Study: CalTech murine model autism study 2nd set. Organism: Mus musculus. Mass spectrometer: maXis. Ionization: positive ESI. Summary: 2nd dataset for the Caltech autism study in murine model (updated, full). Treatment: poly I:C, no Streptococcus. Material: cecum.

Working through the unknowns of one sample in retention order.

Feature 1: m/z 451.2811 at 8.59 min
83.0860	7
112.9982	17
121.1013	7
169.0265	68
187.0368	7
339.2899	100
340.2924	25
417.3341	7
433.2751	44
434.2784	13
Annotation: By mass alone: 121.1013 C9H13+, 83.0860 C6H11+. Formula: undetermined. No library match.

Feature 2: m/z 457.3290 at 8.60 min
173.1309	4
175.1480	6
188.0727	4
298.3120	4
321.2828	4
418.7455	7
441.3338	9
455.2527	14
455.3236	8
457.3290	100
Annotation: Best ion formula, uncertain: C29H45O4+. A better scan would help confirm this.

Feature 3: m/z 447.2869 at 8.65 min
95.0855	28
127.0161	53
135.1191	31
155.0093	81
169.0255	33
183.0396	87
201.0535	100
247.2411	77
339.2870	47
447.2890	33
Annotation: By mass alone: 95.0855 C7H11+. Formula: undetermined. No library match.

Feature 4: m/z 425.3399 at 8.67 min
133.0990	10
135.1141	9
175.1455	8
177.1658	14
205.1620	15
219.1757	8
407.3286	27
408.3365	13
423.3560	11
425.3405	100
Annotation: Precursor loses H2O to 407.3286. Ion formula C29H45O2+; adduct and structure open. A better scan would help confirm this.

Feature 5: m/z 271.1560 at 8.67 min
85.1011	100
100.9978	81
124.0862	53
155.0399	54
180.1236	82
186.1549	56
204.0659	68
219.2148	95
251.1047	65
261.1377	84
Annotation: By mass alone: 85.1011 C6H13+. Formula: undetermined. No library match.

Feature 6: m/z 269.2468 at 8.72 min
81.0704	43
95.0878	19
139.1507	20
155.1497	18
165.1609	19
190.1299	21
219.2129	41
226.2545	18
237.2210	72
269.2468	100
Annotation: Precursor loses CH4O to 237.2210. Main product ions: 237.2210 C16H29O+, 81.0704 C6H9+. Tentatively the lipid FA 16:1 methyl ester (C17H32O2, [M+H]+).

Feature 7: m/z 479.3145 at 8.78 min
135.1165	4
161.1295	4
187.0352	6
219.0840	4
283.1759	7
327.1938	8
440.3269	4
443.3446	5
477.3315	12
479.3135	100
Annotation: By mass alone: 135.1165 C10H15+. Formula: undetermined. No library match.

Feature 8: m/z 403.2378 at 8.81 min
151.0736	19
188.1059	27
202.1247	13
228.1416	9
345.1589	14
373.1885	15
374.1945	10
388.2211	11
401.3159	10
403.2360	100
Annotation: Possibly a dimer of the ion at 202.1247. Formula: undetermined. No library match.

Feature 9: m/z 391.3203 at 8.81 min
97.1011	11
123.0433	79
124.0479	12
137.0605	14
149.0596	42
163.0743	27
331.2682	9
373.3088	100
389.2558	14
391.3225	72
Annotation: Precursor loses H2O to 373.3088. Peaks explained: 373.3088 C25H41O2+, 149.0596 C9H9O2+, 137.0605 C8H9O2+, 123.0433 C7H7O2+, 97.1011 C7H13+. Ion C25H43O3+, likely [M+H]+ of C25H42O3; structure open. (p = 0.81)

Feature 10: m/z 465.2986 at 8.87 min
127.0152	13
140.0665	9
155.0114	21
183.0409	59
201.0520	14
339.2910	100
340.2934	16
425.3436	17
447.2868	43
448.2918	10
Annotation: Assigned ions: 447.2868 C23H44O6P+, 183.0409 C5H12O5P+. Ion C23H46O7P+, likely [M+H]+ of C23H45O7P; structure open. Class: Glycerophospholipids. (p = 0.94).
Ranked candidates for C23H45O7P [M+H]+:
- CCCCCCCCC=CCCCCCCCC(=O)OCC(O)COP(=O)(O)OCC 0.50
- CCCCCCCCC=CCCCCCCCC(=O)OCC(O)COP(=O)(OC)OC 0.18
- something else 0.32

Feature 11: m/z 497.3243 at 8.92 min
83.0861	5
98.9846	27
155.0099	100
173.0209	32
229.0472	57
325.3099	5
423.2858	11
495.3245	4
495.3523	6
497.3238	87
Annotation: Probably LPG O-18:1, C24H49O8P, as [M+H]+. (p = 0.90)

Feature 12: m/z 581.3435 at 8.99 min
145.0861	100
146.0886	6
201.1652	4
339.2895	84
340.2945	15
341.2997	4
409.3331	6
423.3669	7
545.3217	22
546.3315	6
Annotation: Precursor loses 2 H2O to 545.3217. Assigned ions: 545.3217 C28H50O8P+, 339.2895 C21H39O3+, 145.0861 C7H13O3+. Ion C28H54O10P+, likely [M+H]+ of C28H53O10P; structure open. Class: Glycerophospholipids. (p = 0.83)

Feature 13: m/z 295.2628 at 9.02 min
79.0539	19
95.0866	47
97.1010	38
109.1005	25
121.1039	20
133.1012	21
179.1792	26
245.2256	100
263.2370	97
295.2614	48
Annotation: Precursor loses CH4O to 263.2370. Ion C19H35O2+, likely [M+H]+ of C19H34O2; structure open. Class: Fatty Acyls. (p = 0.75)

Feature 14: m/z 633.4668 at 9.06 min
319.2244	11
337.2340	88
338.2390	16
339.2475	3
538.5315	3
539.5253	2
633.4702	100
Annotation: Main product ions: 337.2340 C18H34NaO4+, 319.2244 C18H32NaO3+. Best ion formula, uncertain: C36H66NaO7+. (p = 0.71).
Ranked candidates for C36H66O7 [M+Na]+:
- CCCCCC=CCC(O)C(O)CCCCCCCC(=O)OC(CCCCCCCC(=O)O)C(O)CC=CCCCCC (in silico) 0.06
- CCCCCC=CCC(O)C(O)CCCCCCCC(=O)OC(CC=CCCCCC)C(O)CCCCCCCC(=O)O (in silico) 0.03
- CCCCCCC(O)CC=CCCCCCCC(O)C(=O)OC(CCCCCCC=CCC(O)CCCCCC)C(=O)O (in silico) 0.03
- something else 0.88

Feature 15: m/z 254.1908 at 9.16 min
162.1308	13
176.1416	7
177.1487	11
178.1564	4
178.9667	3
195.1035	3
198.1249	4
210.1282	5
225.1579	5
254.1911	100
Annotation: Formula: undetermined. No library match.

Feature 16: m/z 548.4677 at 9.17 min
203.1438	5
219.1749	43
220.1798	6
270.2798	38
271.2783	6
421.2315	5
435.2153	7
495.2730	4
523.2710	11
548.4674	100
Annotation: Formula candidates: C34H62NO4+ (score 0.12, explains 27%). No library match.

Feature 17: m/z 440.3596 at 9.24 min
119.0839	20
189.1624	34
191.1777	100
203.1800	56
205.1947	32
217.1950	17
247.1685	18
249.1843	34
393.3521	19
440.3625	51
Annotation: Best ion formula, uncertain: C30H47O2+. The selected precursor is its M+1 isotope peak.

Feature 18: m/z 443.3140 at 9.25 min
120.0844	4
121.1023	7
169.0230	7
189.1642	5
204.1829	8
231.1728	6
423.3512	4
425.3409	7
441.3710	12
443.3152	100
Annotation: Formula: undetermined. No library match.

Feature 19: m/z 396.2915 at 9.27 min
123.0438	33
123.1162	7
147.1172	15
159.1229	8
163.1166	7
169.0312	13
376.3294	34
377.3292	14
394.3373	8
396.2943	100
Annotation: By mass alone: 147.1172 C11H15+, 123.1162 C9H15+, 123.0438 C7H7O2+. Formula: undetermined. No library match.

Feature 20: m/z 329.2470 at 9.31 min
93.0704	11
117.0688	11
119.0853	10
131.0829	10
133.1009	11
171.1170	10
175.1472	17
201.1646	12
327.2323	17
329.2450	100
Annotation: By mass alone: 171.1170 C13H15+, 133.1009 C10H13+, 119.0853 C9H11+, 93.0704 C7H9+. Formula: undetermined. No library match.

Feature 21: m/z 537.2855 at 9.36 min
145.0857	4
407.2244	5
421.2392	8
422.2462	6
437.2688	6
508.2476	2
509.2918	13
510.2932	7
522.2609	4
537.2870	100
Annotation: Precursor loses CO to 509.2918. Peaks explained: 509.2918 C32H37N4O2+, 421.2392 C28H29N4+. Ion C33H37N4O3+, likely [M+H]+ of C33H36N4O3; structure open. Class: Tetrapyrroles and derivatives. (p = 0.79)

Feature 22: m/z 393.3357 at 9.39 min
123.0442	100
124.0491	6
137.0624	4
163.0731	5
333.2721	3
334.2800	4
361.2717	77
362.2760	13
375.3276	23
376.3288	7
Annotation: Ion formula C25H45O3+; adduct and structure open. A better scan would help confirm this.

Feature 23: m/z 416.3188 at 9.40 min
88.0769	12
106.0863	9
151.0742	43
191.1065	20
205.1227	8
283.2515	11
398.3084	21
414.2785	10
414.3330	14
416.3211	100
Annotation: Precursor loses H2O to 398.3084. By mass alone: 106.0863 C4H12NO2+. Formula: undetermined. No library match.

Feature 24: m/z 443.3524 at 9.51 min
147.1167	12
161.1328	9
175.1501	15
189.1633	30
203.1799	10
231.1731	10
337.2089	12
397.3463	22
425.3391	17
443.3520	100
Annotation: Precursor loses CH2O2 to 397.3463. Ion formula C29H47O3+; adduct and structure open. A better scan would help confirm this.

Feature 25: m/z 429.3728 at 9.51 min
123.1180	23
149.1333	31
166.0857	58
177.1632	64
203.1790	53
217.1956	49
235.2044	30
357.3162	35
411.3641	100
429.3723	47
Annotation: Formula: undetermined. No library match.

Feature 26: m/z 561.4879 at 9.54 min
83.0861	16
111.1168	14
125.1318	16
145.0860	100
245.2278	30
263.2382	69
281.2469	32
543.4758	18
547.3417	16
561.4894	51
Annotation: Best ion formula, uncertain: C36H65O4+. A better scan would help confirm this. (p = 0.79)

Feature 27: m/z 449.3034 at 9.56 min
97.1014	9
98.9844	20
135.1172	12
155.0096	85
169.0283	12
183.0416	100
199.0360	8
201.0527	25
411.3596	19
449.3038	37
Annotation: Assigned ions: 201.0527 C5H14O6P+, 183.0416 C5H12O5P+, 155.0096 C3H8O5P+. Best ion formula, uncertain: C23H46O6P+. (p = 0.58).
Ranked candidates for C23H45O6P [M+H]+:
- CCCCCC=CCC=CCCCCCCCCOCC(O)COP(=O)(O)OCC (in silico) 0.10
- CCCCCCCCC=CCCCCCCCC1OCC(COP(=O)(OC)OC)O1 0.05
- something else 0.85

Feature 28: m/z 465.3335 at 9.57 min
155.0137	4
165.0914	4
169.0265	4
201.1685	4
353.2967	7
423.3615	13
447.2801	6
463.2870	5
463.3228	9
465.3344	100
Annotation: Ion formula C29H46NaO3+; adduct and structure open. Another ion of the same compound would help confirm this.

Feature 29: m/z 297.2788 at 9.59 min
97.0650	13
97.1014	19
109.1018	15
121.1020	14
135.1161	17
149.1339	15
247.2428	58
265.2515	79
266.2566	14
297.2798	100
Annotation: Ion formula C19H37O2+; adduct and structure open. Class: Fatty Acyls. (p = 1.00)

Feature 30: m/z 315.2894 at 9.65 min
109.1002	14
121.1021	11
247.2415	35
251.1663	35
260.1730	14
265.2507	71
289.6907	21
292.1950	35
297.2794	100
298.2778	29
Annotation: Precursor loses H2O to 297.2794. Ion C19H39O3+, likely [M+H]+ of C19H38O3; structure open.

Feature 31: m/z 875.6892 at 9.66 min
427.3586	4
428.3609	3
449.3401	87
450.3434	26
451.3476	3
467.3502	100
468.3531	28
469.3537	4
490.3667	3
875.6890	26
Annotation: Best ion formula, uncertain: C58H92NaO4+. Another ion of the same compound would help confirm this. (p = 0.87)

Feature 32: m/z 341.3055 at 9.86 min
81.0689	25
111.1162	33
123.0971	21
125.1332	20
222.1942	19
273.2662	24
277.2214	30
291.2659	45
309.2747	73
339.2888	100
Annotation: Best ion formula, uncertain: C21H41O3+.

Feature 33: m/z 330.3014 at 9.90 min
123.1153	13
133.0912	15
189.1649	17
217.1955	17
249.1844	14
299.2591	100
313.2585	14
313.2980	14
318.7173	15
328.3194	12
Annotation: Precursor loses CH5N to 299.2591. Formula: undetermined. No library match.

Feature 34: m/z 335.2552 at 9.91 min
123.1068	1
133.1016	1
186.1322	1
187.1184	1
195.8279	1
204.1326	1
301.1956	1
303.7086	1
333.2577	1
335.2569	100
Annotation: Ion formula C19H36NaO3+; adduct and structure open. Another ion of the same compound would help confirm this.
